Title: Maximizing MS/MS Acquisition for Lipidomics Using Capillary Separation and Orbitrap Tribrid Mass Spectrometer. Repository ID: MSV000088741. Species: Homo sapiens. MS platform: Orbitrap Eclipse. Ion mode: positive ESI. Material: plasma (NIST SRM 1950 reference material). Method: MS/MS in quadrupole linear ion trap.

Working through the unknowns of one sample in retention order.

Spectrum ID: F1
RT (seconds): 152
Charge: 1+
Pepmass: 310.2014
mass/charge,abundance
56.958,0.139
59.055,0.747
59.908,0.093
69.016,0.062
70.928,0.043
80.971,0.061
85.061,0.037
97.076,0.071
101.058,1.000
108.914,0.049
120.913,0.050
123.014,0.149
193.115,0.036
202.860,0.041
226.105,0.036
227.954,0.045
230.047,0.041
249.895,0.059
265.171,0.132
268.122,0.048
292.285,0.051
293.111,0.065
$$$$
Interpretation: Ion formula probably C17H28NO4+. Much of the strong signal is not assigned to this ion.

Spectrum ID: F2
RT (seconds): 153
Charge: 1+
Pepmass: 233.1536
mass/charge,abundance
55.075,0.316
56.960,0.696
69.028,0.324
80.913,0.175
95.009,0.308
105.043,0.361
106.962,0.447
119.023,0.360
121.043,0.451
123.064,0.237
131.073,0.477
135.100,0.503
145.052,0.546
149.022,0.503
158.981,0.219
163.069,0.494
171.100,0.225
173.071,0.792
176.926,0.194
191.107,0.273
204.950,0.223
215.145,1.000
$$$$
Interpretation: Ion formula probably C15H21O2+. Much of the strong signal is not assigned to this ion.

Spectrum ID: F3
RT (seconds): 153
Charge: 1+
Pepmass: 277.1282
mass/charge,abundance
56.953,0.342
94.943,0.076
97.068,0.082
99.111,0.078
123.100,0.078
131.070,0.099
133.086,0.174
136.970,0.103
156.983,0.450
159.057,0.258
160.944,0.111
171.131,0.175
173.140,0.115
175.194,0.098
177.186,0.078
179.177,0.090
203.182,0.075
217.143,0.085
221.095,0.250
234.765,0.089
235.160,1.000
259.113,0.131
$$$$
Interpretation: Ion formula probably C12H21O7+. Much of the strong signal is not assigned to this ion.

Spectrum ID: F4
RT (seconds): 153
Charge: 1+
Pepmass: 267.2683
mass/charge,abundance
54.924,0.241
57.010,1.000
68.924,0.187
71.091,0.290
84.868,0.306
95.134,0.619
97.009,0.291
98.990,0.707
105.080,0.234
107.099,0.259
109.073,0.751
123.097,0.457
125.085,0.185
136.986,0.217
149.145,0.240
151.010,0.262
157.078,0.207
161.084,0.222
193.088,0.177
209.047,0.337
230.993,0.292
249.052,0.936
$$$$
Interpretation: Unknown.

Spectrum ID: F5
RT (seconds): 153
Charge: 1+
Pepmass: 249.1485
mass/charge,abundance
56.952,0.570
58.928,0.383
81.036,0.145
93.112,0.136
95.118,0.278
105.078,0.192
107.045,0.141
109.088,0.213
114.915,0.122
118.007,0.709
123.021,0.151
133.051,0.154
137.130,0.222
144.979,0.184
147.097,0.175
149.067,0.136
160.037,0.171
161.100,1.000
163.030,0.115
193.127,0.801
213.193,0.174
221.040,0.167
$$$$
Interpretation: Ion formula probably C15H21O3+. Much of the strong signal is not assigned to this ion.

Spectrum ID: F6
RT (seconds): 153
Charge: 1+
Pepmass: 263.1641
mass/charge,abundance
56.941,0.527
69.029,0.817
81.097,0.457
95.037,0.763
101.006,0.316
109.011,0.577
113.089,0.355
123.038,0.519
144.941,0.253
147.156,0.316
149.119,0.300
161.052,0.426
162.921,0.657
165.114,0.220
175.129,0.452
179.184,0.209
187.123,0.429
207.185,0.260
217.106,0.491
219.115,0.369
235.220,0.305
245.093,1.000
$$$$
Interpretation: Unknown.

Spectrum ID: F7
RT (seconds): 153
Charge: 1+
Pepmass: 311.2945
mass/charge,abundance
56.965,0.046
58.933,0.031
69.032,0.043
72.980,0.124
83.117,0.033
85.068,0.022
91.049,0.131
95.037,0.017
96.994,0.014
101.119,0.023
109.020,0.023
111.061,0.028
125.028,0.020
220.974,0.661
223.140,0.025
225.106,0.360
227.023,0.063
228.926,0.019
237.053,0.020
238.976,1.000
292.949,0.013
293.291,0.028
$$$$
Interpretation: Ion formula probably C20H39O2+. Much of the strong signal is not assigned to this ion.

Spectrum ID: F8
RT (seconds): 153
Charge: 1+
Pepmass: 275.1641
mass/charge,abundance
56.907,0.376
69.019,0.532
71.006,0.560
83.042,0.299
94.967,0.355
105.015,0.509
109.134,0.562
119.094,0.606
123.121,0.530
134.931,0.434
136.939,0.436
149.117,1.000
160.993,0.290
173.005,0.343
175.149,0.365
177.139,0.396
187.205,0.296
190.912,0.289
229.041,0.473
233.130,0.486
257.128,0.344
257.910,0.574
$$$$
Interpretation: Ion formula probably C17H23O3+. Much of the strong signal is not assigned to this ion.

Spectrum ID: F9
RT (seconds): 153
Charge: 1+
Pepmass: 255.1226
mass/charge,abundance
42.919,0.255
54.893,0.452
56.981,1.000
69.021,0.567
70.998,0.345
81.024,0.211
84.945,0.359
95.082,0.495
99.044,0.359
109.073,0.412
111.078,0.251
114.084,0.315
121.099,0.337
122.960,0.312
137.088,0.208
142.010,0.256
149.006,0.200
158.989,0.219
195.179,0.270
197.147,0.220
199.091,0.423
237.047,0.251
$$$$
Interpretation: Not annotated.

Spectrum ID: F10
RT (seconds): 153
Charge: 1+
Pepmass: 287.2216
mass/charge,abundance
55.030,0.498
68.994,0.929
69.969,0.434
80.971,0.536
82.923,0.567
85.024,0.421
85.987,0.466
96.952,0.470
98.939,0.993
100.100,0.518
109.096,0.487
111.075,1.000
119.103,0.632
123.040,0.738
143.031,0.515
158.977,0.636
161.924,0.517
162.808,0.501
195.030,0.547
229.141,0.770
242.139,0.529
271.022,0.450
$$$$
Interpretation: Ion formula probably C16H31O4+. This scan alone may not settle the call. Much of the strong signal is not assigned to this ion.

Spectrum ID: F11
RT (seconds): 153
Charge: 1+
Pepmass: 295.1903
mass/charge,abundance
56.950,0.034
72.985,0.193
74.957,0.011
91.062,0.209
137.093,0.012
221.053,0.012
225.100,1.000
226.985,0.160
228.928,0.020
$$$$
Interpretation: Reads as siloxane background ion. This scan alone may not settle the call. Estimated probability 0.93.

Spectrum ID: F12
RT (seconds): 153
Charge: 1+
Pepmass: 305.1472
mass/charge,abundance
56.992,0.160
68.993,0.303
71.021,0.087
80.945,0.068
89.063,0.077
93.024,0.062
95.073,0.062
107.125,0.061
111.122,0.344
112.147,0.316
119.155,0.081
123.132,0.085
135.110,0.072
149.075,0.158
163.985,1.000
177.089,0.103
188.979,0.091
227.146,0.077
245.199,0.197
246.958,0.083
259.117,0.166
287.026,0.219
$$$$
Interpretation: Ion formula probably C14H22N2NaO4+. This ion alone may not settle the call.

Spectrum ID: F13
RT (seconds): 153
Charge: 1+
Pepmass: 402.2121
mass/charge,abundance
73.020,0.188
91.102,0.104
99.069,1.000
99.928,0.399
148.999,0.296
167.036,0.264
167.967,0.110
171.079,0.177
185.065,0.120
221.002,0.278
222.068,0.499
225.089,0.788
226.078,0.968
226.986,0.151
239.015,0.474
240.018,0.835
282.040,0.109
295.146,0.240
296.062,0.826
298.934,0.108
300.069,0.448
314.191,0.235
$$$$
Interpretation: Reads as siloxane background ion. This scan alone may not settle the call. Estimated probability 0.93.

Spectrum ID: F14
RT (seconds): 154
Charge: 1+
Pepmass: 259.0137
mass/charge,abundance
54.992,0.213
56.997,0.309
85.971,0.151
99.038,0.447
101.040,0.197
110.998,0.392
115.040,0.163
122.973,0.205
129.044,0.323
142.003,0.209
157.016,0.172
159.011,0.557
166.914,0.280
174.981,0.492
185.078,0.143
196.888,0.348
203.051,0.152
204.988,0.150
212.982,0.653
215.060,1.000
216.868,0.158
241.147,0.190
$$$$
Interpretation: No confident match or formula.

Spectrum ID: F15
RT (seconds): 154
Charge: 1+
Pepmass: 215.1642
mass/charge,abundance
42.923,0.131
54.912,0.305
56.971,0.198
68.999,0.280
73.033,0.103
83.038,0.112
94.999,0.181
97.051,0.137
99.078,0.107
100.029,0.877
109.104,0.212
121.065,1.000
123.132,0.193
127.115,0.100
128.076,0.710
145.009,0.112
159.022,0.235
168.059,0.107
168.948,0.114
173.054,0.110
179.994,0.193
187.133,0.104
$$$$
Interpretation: Ion formula probably C12H23O3+. The call may need more than this one scan. Much of the strong signal is not assigned to this ion.

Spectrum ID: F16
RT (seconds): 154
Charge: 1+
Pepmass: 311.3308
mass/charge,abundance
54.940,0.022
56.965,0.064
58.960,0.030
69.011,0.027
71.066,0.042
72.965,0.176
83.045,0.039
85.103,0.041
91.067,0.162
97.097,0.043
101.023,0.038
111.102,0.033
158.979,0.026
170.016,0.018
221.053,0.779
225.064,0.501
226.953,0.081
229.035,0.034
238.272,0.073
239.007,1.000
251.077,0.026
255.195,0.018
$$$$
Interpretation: Reads as siloxane background ion. This scan alone may not settle the call. Estimated probability 0.93.

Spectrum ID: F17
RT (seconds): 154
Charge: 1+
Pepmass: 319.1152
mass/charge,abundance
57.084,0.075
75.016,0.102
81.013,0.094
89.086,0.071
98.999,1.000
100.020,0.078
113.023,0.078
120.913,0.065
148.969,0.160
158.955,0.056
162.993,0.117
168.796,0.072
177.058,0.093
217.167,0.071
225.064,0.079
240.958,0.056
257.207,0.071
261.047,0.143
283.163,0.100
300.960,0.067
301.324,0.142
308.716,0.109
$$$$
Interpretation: Ion formula probably C15H20NaO6+. This ion alone may not settle the call. Much of the strong signal is not assigned to this ion.

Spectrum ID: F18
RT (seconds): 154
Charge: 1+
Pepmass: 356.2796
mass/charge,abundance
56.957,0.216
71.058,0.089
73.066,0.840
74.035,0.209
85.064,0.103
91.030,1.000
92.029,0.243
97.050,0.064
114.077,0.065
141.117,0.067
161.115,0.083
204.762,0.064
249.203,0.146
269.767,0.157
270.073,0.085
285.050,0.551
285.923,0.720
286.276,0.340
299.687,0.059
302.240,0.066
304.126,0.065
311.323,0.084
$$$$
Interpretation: Ion formula probably C20H38NO4+. Much of the strong signal is not assigned to this ion.

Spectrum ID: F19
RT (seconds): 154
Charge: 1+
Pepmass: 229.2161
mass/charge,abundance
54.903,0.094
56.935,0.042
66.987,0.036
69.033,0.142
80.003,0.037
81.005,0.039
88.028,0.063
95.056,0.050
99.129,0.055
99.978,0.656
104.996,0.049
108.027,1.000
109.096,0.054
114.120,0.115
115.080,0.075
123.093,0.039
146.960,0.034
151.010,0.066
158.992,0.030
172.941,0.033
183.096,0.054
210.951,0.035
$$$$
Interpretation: Ion formula probably C14H29O2+. Much of the strong signal is not assigned to this ion.

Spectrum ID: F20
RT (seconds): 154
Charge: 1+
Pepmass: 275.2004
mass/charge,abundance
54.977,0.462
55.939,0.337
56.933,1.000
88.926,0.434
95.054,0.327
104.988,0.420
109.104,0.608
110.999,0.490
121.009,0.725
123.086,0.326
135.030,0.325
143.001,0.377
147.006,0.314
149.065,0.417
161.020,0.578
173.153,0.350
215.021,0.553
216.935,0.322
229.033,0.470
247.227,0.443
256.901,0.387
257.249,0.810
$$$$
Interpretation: Unassigned.

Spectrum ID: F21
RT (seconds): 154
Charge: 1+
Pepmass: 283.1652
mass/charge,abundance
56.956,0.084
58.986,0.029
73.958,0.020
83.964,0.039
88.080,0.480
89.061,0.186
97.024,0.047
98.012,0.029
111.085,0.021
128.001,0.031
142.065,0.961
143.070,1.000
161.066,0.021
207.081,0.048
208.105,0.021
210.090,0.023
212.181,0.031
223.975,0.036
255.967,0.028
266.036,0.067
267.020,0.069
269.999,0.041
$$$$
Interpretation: Ion formula probably C14H23N2O4+. This scan alone may not settle the call. Estimated probability 0.73.
Chance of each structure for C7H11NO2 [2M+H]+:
  1-morpholin-4-ylprop-2-en-1-one, C=CC(=O)N1CCOCC1 0.24
  something else 0.76
Fragment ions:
  142.065: C10H8N+
  143.070: C7H11O3+

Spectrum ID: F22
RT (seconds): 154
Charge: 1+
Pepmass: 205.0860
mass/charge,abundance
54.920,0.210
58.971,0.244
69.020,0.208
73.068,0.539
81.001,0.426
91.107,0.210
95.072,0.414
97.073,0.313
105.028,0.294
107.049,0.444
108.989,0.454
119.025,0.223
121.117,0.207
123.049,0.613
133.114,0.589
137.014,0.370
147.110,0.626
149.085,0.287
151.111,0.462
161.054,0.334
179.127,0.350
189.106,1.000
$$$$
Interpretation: Ion formula probably C12H13O3+. Much of the strong signal is not assigned to this ion.
